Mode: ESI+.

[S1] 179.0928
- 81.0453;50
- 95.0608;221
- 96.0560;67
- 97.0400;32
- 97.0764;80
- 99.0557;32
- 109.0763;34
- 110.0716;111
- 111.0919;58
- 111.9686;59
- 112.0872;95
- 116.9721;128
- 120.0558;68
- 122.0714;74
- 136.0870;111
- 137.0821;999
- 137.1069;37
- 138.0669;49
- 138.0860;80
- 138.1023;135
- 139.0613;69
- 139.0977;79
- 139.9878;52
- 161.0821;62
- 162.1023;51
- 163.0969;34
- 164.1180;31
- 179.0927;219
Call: C8H11N4O+; most likely C8H10N4O as [M+H]+. No structure assigned. Eluted at 6.5 min.
Fragment ions: 81.0453: C4H5N2+; 95.0608: C5H7N2+; 96.0560: C4H6N3+; 97.0764: C5H9N2+; 110.0716: C5H8N3+; 111.0919: C6H11N2+; 112.0872: C5H10N3+; 120.0558: C6H6N3+; 122.0714: C6H8N3+; 136.0870: C7H10N3+; 137.0821: C6H9N4+; 138.0669: C6H8N3O+; 139.0613: C5H7N4O+; 161.0821: C8H9N4+; 179.0927: precursor

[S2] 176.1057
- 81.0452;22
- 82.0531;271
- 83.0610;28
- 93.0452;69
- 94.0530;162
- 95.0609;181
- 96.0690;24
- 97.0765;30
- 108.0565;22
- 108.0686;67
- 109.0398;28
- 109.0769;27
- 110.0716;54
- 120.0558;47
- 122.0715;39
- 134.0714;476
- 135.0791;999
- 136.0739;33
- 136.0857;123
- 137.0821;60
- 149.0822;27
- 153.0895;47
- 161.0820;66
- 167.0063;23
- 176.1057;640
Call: Fragments with one fitting formula: 134.0714 C7H8N3+, 110.0716 C5H8N3+. Eluted at 6.5 min.

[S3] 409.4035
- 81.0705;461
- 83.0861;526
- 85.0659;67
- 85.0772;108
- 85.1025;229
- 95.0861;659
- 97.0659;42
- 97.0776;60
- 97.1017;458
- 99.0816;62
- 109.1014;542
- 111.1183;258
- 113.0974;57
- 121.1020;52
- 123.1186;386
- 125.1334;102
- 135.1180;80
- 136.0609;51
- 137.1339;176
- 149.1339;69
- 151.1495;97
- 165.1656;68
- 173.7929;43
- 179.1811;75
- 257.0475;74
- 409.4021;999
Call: Formula candidates: C27H53O2+ (45% of fragment height). The first would be C27H52O2 as [M+H]+. If C27H53O2+: fragment formulas: 151.1495 C11H19+, 135.1180 C10H15+, 125.1334 C9H17+, 113.0974 C7H13O+, 109.1014 C8H13+, 99.0816 C6H11O+, 97.1017 C7H13+, 97.0659 C6H9O+, 95.0861 C7H11+, 85.0659 C5H9O+, 83.0861 C6H11+, 81.0705 C6H9+. Eluted at 6.5 min.

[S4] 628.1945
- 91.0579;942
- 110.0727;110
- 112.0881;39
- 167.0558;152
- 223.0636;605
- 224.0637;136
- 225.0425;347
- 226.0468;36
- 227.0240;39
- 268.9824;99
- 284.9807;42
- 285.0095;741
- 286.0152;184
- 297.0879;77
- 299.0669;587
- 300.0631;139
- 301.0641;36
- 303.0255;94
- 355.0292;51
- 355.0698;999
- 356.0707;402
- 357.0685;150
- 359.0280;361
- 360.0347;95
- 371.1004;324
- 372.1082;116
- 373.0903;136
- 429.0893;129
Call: Likely siloxane background ion. Eluted at 6.5 min.

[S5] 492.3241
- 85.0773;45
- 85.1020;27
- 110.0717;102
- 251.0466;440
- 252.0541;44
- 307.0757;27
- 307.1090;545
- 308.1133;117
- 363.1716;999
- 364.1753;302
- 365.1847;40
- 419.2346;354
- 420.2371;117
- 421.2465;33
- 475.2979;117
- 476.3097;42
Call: Tentatively bis(2,4-ditert-butylphenyl) hydrogen phosphate, CC(C)(C)c1ccc(OP(=O)(O)Oc2ccc(C(C)(C)C)cc2C(C)(C)C)c(C(C)(C)C)c1 (C28H43O4P, [M+NH4]+). Class: Organic phosphoric acids and derivatives. Eluted at 6.5 min.
Fragment ions: 251.0466: C12H12O4P+; 307.1090: C16H20O4P+; 363.1716: C20H28O4P+; 419.2346: C24H36O4P+; 475.2979: C28H44O4P+
Chance of each structure for C28H43O4P [M+NH4]+: bis(2,4-ditert-butylphenyl) hydrogen phosphate, CC(C)(C)c1ccc(OP(=O)(O)Oc2ccc(C(C)(C)C)cc2C(C)(C)C)c(C(C)(C)C)c1 (0.63); bis(2,6-ditert-butylphenyl) hydrogen phosphate, CC(C)(C)c1cccc(C(C)(C)C)c1OP(=O)(O)Oc1c(C(C)(C)C)cccc1C(C)(C)C (0.04); bis(3,5-ditert-butylphenyl) hydrogen phosphate, CC(C)(C)c1cc(OP(=O)(O)Oc2cc(C(C)(C)C)cc(C(C)(C)C)c2)cc(C(C)(C)C)c1 (0.03); something else (0.30)

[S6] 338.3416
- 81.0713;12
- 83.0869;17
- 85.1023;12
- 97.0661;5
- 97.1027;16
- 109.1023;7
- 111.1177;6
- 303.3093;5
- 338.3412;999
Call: Composition C22H44NO+; not identified further. Eluted at 6.5 min.

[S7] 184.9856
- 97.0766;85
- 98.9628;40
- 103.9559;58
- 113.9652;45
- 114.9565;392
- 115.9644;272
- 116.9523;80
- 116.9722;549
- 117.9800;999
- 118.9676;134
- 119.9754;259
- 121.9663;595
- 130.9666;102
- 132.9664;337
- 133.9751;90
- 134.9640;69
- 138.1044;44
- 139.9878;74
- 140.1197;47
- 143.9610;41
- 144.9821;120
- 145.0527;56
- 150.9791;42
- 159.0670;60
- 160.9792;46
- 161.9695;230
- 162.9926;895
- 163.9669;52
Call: Likely inorganic or metal-containing ion. Eluted at 6.5 min.

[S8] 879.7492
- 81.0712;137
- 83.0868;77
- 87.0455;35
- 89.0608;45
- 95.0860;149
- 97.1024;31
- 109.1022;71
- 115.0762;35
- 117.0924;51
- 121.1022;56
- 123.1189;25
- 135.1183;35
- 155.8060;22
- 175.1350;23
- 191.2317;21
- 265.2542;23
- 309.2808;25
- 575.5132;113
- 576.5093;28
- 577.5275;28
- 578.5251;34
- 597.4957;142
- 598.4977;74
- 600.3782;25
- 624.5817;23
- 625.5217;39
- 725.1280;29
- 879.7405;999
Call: Fragments with one fitting formula: 115.0762 C6H11O2+, 109.1022 C8H13+, 95.0860 C7H11+. Eluted at 6.5 min.

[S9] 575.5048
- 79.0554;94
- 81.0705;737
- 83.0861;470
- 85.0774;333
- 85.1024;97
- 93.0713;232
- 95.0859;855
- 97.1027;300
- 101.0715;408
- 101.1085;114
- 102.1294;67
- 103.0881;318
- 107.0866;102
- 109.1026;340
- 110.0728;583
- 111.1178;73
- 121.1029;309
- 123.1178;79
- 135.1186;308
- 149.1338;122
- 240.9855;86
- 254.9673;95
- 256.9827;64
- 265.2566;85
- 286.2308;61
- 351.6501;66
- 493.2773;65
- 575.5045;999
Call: Ion formula probably C37H67O4+. Eluted at 6.6 min.

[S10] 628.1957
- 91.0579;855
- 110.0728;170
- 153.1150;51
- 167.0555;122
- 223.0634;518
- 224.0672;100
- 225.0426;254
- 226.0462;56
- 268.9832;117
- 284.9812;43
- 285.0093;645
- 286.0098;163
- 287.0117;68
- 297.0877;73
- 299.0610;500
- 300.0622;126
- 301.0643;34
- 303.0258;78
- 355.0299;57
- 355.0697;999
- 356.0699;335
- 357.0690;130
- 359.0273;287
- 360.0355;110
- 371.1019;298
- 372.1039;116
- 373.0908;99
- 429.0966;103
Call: Likely siloxane background ion. Eluted at 6.6 min.

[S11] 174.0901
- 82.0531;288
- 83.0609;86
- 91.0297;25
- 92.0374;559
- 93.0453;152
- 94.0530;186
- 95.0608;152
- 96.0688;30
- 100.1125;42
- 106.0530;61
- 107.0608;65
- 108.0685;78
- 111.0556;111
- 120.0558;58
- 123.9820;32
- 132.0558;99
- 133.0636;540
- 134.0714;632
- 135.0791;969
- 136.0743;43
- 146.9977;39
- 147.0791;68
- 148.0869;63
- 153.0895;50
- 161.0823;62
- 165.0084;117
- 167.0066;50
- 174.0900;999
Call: Fragments with one fitting formula: 134.0714 C7H8N3+, 132.0558 C7H6N3+, 120.0558 C6H6N3+, 107.0608 C6H7N2+. Eluted at 6.6 min.

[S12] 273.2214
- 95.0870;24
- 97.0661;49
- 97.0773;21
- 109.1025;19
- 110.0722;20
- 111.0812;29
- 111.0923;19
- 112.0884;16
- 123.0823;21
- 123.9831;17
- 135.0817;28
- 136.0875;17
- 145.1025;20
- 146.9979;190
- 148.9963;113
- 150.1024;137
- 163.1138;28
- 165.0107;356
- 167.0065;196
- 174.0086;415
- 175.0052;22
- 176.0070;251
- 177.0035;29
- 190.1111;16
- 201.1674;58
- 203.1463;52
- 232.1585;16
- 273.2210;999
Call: Ion formula probably C19H29O+. This scan alone may not settle the call. Much of the strong signal is not assigned to this ion. Eluted at 6.6 min.

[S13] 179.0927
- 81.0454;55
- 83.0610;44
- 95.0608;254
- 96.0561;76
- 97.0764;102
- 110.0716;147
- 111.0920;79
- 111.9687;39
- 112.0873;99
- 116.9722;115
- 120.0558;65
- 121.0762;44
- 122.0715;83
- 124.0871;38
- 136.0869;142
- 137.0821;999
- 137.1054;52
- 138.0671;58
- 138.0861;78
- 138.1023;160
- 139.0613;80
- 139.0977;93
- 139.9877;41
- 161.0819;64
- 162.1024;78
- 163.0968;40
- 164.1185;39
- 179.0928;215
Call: C8H11N4O+; most likely C8H10N4O as [M+H]+. No structure assigned. Eluted at 6.7 min.
Fragment ions: 81.0454: C4H5N2+; 83.0610: C4H7N2+; 95.0608: C5H7N2+; 96.0561: C4H6N3+; 97.0764: C5H9N2+; 110.0716: C5H8N3+; 111.0920: C6H11N2+; 112.0873: C5H10N3+; 120.0558: C6H6N3+; 121.0762: C7H9N2+; 122.0715: C6H8N3+; 136.0869: C7H10N3+; 137.0821: C6H9N4+; 138.0671: C6H8N3O+; 139.0613: C5H7N4O+; 161.0819: C8H9N4+; 179.0928: precursor

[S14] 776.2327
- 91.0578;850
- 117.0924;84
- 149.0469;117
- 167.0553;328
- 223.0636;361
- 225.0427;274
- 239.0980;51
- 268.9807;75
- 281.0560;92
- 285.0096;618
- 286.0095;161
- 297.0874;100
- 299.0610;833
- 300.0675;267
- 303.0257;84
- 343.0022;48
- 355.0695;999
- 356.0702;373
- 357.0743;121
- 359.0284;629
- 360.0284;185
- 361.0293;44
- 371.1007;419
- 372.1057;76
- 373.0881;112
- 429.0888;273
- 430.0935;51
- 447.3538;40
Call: Likely siloxane background ion. Eluted at 6.7 min.

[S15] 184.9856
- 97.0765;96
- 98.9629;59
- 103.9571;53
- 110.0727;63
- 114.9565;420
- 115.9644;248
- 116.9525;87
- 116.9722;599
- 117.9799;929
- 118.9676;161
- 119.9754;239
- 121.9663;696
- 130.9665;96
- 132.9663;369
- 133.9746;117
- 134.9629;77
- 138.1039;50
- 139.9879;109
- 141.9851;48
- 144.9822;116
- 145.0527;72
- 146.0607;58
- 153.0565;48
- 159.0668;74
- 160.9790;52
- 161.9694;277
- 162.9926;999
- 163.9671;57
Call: Likely inorganic or metal-containing ion. Eluted at 6.7 min.

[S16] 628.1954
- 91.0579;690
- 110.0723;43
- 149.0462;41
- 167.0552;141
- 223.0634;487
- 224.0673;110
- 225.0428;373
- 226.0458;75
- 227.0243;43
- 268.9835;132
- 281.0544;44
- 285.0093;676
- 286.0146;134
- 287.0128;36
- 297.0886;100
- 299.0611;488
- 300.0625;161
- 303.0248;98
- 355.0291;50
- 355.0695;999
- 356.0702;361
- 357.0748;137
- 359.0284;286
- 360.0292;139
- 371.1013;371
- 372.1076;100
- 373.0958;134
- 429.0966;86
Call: Likely siloxane background ion. Eluted at 6.7 min.

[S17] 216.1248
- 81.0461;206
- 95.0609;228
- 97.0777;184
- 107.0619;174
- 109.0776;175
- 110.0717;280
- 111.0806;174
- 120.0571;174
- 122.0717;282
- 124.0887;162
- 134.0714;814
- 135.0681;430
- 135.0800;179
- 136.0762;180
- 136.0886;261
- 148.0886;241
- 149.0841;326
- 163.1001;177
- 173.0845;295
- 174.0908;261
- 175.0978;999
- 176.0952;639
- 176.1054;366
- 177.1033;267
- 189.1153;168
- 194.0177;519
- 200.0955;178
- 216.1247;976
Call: Ion formula probably C11H14N5+. The call may need more than this one scan. Eluted at 6.7 min.

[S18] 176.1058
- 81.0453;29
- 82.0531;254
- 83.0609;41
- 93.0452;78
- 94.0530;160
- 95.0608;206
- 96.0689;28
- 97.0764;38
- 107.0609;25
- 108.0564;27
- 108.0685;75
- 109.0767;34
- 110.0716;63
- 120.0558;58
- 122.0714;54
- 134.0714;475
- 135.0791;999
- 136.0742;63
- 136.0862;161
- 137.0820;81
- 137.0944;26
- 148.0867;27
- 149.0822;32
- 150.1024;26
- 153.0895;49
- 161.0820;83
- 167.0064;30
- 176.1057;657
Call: Fragments with one fitting formula: 134.0714 C7H8N3+, 122.0714 C6H8N3+, 120.0558 C6H6N3+, 110.0716 C5H8N3+. Eluted at 6.7 min.

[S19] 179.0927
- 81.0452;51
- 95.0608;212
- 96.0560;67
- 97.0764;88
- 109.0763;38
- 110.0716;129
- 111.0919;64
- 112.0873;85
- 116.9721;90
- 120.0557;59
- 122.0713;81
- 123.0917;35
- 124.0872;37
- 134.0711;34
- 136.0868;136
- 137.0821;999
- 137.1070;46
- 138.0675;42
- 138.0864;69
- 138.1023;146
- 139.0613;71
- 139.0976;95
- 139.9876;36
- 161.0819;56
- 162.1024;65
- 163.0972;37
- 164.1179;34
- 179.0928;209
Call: C8H11N4O+; most likely C8H10N4O as [M+H]+. No structure assigned. Eluted at 6.8 min.
Fragment ions: 81.0452: C4H5N2+; 95.0608: C5H7N2+; 96.0560: C4H6N3+; 97.0764: C5H9N2+; 110.0716: C5H8N3+; 111.0919: C6H11N2+; 112.0873: C5H10N3+; 120.0557: C6H6N3+; 122.0713: C6H8N3+; 136.0868: C7H10N3+; 137.0821: C6H9N4+; 138.0675: C6H8N3O+; 139.0613: C5H7N4O+; 161.0819: C8H9N4+; 179.0928: precursor

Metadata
MS platform: Orbitrap (Q-Exactive)
Study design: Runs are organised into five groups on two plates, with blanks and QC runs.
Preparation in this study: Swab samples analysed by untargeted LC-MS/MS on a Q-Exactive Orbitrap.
Sample: run type: pooled QC
